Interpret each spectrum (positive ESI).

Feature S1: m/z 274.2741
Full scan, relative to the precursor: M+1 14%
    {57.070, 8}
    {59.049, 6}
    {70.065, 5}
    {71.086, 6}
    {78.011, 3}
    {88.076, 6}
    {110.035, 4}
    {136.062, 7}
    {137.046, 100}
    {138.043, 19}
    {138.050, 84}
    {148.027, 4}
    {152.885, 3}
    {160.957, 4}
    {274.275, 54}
Best ion formula, uncertain: C16H36NO2+. tR 2.5 min. CE 35.

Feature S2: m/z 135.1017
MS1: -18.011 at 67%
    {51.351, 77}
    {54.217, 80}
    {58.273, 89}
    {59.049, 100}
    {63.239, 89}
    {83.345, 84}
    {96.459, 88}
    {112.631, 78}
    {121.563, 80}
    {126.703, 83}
Ion formula C6H15O3+; adduct and structure open. This scan alone may not settle the call. Some main peaks are unassigned, so the spectrum may be mixed. tR 2.5 min. CE 35.

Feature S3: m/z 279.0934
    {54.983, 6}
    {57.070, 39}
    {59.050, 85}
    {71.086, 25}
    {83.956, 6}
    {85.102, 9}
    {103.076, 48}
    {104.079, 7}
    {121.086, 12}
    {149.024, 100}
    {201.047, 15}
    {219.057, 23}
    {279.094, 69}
Best ion formula, uncertain: C18H16OP+. The spectrum may be mixed. tR 2.5 min. CE 35.

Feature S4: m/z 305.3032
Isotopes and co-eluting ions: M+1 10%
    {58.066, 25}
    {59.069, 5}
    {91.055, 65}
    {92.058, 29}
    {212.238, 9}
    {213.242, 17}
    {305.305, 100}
Likely Benzododecinium, CCCCCCCCCCCC[N+](C)(C)Cc1ccccc1 or a close isomer (C21H38N, [M]+). The selected precursor is its M+1 isotope peak. (p = 0.89). tR 2.6 min. CE 35.

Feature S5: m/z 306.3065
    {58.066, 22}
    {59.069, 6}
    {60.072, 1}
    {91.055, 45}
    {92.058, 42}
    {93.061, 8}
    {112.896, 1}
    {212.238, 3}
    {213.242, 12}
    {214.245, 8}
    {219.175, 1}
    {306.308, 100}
Ion formula C21H38N+; adduct and structure open. The selected precursor is its M+2 isotope peak. The spectrum may be mixed. tR 2.6 min. CE 35.

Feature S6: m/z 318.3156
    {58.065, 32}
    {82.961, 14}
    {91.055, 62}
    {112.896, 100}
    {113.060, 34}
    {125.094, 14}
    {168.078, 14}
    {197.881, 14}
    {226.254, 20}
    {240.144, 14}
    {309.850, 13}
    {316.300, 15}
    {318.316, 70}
Ion formula C22H40N+; adduct and structure open. This scan alone may not settle the call. Some main peaks are unassigned, so the spectrum may be mixed. The spectrum may be mixed. tR 2.6 min. CE 35.

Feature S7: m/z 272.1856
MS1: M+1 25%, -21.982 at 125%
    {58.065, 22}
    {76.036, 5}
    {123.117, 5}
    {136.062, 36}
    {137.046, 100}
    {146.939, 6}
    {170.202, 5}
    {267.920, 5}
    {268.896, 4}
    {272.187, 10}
Not annotated. tR 2.7 min. CE 35.

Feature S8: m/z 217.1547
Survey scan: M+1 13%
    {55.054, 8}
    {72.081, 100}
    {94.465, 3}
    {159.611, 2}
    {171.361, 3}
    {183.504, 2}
Best ion formula, uncertain: C10H21N2O3+. (p = 0.84). tR 2.7 min. CE 35.
Possible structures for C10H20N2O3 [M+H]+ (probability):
Valylvaline, CC(C)C(N)C(=O)NC(C(=O)O)C(C)C, p=18%
something else, p=82%
Fragment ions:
72.081: C4H10N+ loss of C6H11NO3
55.054: C4H7+ loss of C6H14N2O3

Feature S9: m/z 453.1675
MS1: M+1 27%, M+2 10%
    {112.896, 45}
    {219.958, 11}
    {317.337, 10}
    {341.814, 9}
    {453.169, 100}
Best ion formula, uncertain: C24H30KO6+. Another ion of the same compound would help confirm this. tR 2.7 min. CE 35.

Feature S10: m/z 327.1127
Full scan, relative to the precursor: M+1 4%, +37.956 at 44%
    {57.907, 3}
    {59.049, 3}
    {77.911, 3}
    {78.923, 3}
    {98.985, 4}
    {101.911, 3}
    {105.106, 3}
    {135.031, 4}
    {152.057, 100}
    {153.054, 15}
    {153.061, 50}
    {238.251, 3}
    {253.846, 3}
Best ion formula, uncertain: C12H16N5O6+. The selected precursor is its M+1 isotope peak. (p = 0.70). tR 2.7 min. CE 35.

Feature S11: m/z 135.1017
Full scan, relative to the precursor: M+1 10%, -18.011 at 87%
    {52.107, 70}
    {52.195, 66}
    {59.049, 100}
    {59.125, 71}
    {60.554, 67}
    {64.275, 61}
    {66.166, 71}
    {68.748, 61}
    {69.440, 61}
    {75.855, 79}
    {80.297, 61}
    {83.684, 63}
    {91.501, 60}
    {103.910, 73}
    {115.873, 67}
C6H15O3+; most likely C6H14O3 as [M+H]+. No structure assigned. Some main peaks are unassigned, so the spectrum may be mixed. tR 2.7 min. CE 35.

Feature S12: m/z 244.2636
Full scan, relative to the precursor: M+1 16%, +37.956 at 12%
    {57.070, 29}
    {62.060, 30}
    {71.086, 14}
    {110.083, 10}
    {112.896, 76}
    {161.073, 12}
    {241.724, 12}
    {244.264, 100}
C15H34NO+; most likely C15H33NO as [M+H]+. No structure assigned. tR 2.8 min. CE 35.

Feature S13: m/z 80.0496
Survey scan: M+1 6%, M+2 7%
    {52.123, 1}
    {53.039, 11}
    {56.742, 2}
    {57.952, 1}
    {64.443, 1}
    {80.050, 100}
Ion formula C5H6N+; adduct and structure open. May be an in-source fragment. (p = 1.00). tR 2.8 min. CE 35.
Fragment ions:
80.050: C5H6N+ precursor
53.039: C4H5+ loss of HCN

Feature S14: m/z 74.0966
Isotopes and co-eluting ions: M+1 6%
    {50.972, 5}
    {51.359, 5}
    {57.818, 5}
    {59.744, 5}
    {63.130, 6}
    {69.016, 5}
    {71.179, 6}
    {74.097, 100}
Ion formula C4H12N+; adduct and structure open. This scan alone may not settle the call. tR 2.8 min. CE 35.

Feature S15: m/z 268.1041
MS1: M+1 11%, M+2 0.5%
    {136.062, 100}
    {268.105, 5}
Ion formula C10H14N5O4+; adduct and structure open. This scan alone may not settle the call. (p = 0.95). tR 2.8 min. CE 35.
Possible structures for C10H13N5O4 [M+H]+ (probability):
Adenosine, Nc1ncnc2c1ncn2C1OC(CO)C(O)C1O, p=31%
2-(hydroxymethyl)-5-(2-imino-1H-purin-9-yl)oxolane-3,4-diol, N=c1nc2c(c[nH]1)ncn2C1OC(CO)C(O)C1O, p=6%
something else, p=63%
Fragment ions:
268.105: C10H14N5O4+ precursor
136.062: C5H6N5+ loss of C5H8O4

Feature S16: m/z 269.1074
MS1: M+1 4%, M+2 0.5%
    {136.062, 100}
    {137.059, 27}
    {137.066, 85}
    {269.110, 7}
Ion formula C10H14N5O4+; adduct and structure open. The selected precursor is its M+1 isotope peak. (p = 0.95). tR 2.8 min. CE 35.

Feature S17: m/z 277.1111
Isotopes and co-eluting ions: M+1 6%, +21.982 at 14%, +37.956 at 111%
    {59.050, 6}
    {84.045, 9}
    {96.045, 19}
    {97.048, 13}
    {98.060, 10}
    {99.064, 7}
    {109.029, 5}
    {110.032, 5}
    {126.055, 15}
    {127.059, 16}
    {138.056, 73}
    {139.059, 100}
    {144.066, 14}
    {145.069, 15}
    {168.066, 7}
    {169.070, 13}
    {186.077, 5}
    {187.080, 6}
Ion formula C11H18NO7+; adduct and structure open. The selected precursor is its M+1 isotope peak. tR 2.8 min. CE 35.

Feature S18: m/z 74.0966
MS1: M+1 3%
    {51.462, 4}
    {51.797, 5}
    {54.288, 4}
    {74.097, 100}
Ion formula C4H12N+; adduct and structure open. This scan alone may not settle the call. tR 2.9 min. CE 35.

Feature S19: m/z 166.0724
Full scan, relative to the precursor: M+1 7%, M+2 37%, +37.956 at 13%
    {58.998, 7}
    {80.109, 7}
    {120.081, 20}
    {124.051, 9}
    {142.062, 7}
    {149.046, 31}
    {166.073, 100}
[M+H]+ of C6H7N5O; best candidate, uncertain: 7-MeG, Cn1cnc2nc(N)nc(O)c21. tR 2.9 min. CE 35.

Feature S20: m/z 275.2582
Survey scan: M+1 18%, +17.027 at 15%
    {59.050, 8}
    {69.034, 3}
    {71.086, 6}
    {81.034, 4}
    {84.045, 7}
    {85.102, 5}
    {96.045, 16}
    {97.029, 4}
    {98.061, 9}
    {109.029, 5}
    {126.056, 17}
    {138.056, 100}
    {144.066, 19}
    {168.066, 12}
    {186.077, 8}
C16H35O3+; most likely C16H34O3 as [M+H]+. No structure assigned. Some main peaks are unassigned, so the spectrum may be mixed. tR 2.9 min. CE 35.

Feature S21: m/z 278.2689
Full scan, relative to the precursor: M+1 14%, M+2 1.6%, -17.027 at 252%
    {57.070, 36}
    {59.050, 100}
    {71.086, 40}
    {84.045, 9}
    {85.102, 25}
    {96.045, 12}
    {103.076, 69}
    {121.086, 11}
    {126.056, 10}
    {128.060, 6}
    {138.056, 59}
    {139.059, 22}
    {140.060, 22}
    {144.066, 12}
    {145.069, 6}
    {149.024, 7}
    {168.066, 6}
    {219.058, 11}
[M+NH4]+ of C15H32O3; a weak lead is 1-[2-(2-methoxyethoxy)ethoxy]decane, CCCCCCCCCCOCCOCCOC or something close to it. (p = 0.63). tR 2.9 min. CE 35.
Possible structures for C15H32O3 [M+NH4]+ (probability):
1-[2-(2-methoxyethoxy)ethoxy]decane, CCCCCCCCCCOCCOCCOC, p=63%
something else, p=37%
Fragment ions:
121.086: C5H13O3+ loss of C10H23N
103.076: C5H11O2+ loss of C10H25NO
85.102: C6H13+ loss of C9H23NO3
71.086: C5H11+
59.050: C3H7O+
57.070: C4H9+

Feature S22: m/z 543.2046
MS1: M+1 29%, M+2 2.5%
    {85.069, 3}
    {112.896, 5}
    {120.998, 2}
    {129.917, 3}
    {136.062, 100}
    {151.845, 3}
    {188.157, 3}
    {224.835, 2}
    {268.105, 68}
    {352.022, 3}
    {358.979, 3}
Not annotated. tR 2.9 min. CE 35.

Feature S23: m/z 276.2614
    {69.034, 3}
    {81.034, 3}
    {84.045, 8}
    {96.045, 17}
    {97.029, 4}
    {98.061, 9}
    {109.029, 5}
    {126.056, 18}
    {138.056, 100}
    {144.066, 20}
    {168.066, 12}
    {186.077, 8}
Best ion formula, uncertain: C16H35O3+. The selected precursor is its M+1 isotope peak. The spectrum may be mixed. tR 2.9 min. CE 35.

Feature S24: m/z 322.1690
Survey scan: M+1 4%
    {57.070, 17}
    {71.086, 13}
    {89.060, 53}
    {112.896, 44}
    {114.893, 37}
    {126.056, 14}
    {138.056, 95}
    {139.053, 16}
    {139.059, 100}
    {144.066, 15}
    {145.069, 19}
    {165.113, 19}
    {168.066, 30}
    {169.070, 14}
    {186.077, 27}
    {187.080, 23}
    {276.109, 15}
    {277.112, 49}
Ion formula C13H25N2O7+; adduct and structure open. The selected precursor is its M+1 isotope peak. tR 2.9 min. CE 35.

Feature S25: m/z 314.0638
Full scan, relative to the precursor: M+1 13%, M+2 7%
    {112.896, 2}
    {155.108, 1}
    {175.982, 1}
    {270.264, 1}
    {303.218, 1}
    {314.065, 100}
Ion formula C11H17KNO7+; adduct and structure open. Another ion of the same compound would help confirm this. tR 2.9 min. CE 35.

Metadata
Species: Vibrio cholerae
MS platform: Thermo Fusion Orbitrap
Sample metadata: method: hilic pos; strain: N16961 background; material: bacterial cells; sample source: Bacterial origin; factor: mutanat
Data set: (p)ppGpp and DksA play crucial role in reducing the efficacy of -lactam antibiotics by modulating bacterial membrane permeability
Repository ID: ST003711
